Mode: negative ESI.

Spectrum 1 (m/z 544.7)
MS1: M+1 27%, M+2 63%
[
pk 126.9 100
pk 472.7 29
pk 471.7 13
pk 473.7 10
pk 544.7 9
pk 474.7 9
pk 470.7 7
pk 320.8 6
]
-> Reads as inorganic or metal-containing ion. This scan alone may not settle the call. Estimated probability 0.78. Retention time: 356 s.

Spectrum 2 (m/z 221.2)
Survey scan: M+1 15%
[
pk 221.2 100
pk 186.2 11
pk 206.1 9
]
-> The ion is C14H21O2-. Possibly formed in the source. Retention time: 471 s.

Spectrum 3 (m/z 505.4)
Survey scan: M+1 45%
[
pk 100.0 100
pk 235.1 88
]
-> Tentative composition C31H53O5-. This ion alone may not settle the call. Retention time: 596 s.

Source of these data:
Organism or sample type: Asparagopsis taxiformis
Instrument: Bruker timsTOF
Sampling year: 2021
Time: Summer
Material: gametophyte thalli
This injection: temp: 29; sample source: sample; site: Shikmona
Dataset: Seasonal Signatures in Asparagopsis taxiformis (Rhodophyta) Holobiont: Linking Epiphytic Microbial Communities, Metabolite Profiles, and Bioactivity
